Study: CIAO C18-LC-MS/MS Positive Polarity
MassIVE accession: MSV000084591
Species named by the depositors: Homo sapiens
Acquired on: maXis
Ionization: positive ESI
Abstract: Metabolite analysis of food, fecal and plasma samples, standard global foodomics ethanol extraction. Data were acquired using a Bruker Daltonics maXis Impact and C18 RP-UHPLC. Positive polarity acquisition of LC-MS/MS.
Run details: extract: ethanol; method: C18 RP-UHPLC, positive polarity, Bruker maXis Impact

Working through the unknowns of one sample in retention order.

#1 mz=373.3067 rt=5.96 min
strong (>30%): 115.0863 [C5H11N2O+] 116.0704 [C5H10NO2+]
medium (5-30%): 70.0651 [C4H8N+] 87.0928 93.0695 [C7H9+] 97.0645 [C6H9O+] 107.0853 [C8H11+] 109.0631 109.1005 [C8H13+] 111.0443 [C6H7O2+] 116.0894 121.1008 [C9H13+] 133.0979 [C5H13N2O2+] 137.0968 [C9H13O+] 145.1006 [C11H13+] 153.0906 [C9H13O2+] 157.0181 157.1024 158.0825 159.1166 [C12H15+] 161.1318 [C12H17+] 169.0844 197.0820 319.2763 337.2874 338.2700 356.1404 356.2770 [C20H38NO4+ (NH3 lost)] 357.2781
weak (<5%): 95.0834 113.0637 123.0800 163.0739 175.1464 205.1974 207.1021
-> Likely formula C20H40N2O4 ([M+H]+, ion C20H41N2O4+).

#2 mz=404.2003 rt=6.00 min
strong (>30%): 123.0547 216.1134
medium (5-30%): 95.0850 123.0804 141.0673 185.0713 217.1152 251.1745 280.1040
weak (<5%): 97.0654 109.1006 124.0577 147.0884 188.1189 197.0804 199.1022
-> By mass alone: 95.0850 C7H11+. No formula scored well. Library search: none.

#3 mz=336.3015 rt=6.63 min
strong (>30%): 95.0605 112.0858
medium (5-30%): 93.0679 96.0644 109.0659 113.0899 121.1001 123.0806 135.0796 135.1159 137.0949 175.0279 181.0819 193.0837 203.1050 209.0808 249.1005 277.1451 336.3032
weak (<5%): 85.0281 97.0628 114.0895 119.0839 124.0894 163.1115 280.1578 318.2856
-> By mass alone: 135.1159 C10H15+, 95.0605 C5H7N2+. No formula scored well. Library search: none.

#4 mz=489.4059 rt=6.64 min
strong (>30%): 114.0904 [C6H12NO+] 131.1173 [C6H15N2O+] 471.3954 [C30H51N2O2+ (H2O lost)] 472.3961 489.4037 [precursor]
medium (5-30%): 99.0437 [C5H7O2+] 113.0607 119.0843 [C9H11+] 121.1015 [C9H13+] 123.0406 123.0806 132.1195 181.0834 189.1700 197.0774 209.0789 271.1237 323.2730 412.3616 429.3884 430.3753 473.4031
weak (<5%): 109.1021 111.0437 [C6H7O2+] 138.0660 149.0959 165.0512 165.0911 171.0371 210.0870 213.1598 [C11H21N2O2+] 223.0954 227.1838 283.1180 413.3545 487.2592
-> Likely formula C30H52N2O3 ([M+H]+, ion C30H53N2O3+).
Possible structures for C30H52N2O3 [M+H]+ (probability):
  CC(=O)NCCCCNC(=O)CCC(C)C1CCC2C3CCC4CC(O)CCC4(C)C3CCC12C (in silico) 0.15
  CC(CCC(=O)N1CCN(CCO)CC1)C1CCC2C3CCC4CC(O)CCC4(C)C3CCC12C 0.10
  something else 0.75

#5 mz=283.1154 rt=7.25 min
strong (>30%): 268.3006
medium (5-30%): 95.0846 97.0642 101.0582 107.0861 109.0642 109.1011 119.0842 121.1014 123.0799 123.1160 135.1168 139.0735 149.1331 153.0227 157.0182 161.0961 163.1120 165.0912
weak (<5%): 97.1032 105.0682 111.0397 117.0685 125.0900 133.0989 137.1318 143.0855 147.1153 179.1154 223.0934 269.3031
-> Best ion formula, uncertain: C12H20NaO6+. Some main peaks are unassigned, so the spectrum may be mixed.

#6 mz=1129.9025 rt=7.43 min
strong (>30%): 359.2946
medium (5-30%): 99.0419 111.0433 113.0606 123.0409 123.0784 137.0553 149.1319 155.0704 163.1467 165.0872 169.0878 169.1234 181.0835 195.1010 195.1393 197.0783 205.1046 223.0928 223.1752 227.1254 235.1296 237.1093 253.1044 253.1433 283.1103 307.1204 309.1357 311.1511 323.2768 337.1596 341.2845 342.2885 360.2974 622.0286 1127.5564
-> By mass alone: 155.0704 C8H11O3+, 149.1319 C11H17+. No formula scored well. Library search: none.

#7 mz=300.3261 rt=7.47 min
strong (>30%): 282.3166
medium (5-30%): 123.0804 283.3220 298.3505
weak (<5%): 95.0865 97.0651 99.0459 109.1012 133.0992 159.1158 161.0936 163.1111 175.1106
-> Best ion formula, uncertain: C19H42NO+. A better scan would help confirm this.

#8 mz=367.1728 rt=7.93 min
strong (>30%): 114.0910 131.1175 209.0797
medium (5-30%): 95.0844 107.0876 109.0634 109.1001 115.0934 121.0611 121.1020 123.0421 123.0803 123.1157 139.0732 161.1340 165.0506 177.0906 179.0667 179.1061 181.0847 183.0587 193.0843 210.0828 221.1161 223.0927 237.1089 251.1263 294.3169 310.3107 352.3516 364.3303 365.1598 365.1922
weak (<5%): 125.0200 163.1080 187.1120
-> Best ion formula, uncertain: C17H28NaO7+. This spectrum alone may not be enough to confirm it. Some main peaks are unassigned, so the spectrum may be mixed.
